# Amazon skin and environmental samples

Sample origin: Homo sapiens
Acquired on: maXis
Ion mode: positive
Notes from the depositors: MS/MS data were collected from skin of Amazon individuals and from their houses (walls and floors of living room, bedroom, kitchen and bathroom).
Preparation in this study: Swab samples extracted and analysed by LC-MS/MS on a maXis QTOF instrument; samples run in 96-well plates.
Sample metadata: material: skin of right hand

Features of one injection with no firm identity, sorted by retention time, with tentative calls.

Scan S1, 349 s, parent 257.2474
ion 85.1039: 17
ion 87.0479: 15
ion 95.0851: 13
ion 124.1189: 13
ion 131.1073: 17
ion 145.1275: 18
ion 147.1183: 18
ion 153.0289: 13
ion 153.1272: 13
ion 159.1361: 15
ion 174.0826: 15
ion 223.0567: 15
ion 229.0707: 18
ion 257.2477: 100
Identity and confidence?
Assigned ions: 131.1073 C7H15O2+, 95.0851 C7H11+. Ion formula probably C16H33O2+. Much of the strong signal is not assigned to this ion.

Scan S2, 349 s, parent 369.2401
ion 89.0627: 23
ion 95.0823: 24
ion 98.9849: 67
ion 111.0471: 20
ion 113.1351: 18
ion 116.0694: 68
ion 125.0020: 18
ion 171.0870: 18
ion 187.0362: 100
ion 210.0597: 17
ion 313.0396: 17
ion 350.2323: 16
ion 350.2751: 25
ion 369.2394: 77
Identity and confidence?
Peaks explained: 187.0362 C4H12O6P+, 98.9849 H4O4P+. Ion formula probably C17H38O6P+.

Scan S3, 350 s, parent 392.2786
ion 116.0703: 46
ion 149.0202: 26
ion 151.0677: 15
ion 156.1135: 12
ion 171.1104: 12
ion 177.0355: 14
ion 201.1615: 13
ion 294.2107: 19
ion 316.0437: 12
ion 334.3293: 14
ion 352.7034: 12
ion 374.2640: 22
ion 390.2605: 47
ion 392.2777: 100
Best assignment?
Small ions: 116.0703 C5H10NO2+. No formula scored well. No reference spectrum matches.

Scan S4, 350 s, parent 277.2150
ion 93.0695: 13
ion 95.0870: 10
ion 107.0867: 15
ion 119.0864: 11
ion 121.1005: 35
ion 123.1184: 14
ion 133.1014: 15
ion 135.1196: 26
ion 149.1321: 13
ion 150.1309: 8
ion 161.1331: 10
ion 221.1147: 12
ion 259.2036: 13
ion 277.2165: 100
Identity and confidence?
Precursor loses H2O to 259.2036. Fragment formulas: 149.1321 C11H17+, 133.1014 C10H13+, 121.1005 C9H13+, 93.0695 C7H9+. Ion formula probably C18H29O2+.

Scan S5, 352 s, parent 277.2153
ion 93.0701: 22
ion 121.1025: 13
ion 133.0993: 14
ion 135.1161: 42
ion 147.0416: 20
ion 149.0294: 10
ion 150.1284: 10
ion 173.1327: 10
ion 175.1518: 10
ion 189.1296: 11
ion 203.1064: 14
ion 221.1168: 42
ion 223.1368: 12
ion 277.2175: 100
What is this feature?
Fragment formulas: 135.1161 C10H15+, 93.0701 C7H9+. Ion formula probably C18H29O2+.

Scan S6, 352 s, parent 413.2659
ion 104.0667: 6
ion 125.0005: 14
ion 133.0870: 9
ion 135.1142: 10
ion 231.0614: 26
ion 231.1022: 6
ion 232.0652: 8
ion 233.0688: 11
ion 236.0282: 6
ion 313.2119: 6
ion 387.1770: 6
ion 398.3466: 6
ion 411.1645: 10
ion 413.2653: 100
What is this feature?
Composition C19H42O7P+; not identified further. This scan alone may not settle the call.

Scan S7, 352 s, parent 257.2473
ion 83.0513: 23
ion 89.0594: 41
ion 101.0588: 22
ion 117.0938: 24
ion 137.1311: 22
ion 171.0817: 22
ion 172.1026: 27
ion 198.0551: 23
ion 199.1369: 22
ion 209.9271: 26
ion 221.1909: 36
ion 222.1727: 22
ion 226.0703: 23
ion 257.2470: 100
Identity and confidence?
Ion formula probably C16H33O2+. Much of the strong signal is not assigned to this ion.

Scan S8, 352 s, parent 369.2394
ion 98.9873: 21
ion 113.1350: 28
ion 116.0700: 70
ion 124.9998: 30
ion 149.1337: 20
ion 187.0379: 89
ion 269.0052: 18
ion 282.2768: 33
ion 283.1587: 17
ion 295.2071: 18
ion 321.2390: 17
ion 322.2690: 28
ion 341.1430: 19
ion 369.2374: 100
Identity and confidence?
Small ions: 116.0700 C5H10NO2+. No formula scored well. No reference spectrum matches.

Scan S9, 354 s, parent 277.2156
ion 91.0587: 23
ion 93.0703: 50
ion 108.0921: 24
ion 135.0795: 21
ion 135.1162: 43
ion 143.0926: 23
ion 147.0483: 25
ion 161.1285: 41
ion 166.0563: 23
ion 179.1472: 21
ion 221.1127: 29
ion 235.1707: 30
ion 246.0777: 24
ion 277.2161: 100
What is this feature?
Fragment formulas: 135.1162 C10H15+, 93.0703 C7H9+. Ion formula probably C18H29O2+. Much of the strong signal is not assigned to this ion.

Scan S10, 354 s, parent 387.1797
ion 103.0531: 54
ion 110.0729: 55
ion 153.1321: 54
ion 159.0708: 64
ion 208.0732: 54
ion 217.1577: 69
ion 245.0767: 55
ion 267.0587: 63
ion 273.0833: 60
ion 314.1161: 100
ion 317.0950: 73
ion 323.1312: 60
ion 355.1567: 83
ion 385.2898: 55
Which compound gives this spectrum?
Ion formula probably C22H27O6+. Much of the strong signal is not assigned to this ion.

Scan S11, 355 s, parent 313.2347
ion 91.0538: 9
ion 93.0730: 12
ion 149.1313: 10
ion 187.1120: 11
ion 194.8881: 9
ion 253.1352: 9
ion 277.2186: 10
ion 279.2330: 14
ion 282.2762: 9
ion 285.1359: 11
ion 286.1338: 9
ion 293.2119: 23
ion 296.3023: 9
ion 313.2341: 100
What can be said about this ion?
Small ions: 91.0538 C7H7+. Often a marker: 91.0538 (benzyl or tropylium); isomers are possible. No formula scored well. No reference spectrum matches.

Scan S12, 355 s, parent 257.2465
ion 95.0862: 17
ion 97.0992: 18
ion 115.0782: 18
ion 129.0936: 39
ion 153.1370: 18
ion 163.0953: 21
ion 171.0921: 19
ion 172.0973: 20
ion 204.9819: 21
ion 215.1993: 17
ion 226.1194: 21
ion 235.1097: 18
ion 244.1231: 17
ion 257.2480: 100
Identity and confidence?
Precursor loses C3H6 to 215.1993. Ion formula probably C16H33O2+. This scan alone may not settle the call. Much of the strong signal is not assigned to this ion.

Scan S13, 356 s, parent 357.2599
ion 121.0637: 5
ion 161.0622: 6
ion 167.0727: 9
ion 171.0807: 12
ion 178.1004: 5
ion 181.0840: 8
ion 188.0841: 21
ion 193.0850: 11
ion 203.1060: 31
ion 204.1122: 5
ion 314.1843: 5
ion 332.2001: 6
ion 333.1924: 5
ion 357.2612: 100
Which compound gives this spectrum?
No formula scored well. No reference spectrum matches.

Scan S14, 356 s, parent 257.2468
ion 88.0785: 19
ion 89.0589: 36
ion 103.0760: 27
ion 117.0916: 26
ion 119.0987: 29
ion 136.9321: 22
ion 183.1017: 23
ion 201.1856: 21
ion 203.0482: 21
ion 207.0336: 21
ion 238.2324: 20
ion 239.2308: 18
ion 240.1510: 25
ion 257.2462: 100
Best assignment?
Fragments: 201.1856 C12H25O2+, 117.0916 C6H13O2+, 103.0760 C5H11O2+. Ion formula probably C16H33O2+. Much of the strong signal is not assigned to this ion.

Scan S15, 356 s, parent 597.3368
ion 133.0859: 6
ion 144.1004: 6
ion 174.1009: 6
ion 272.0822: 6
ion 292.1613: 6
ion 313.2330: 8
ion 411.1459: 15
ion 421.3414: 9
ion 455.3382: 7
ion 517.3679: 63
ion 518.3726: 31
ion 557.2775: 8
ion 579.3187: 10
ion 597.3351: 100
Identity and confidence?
Precursor loses HPO3 to 517.3679. No formula scored well. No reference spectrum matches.
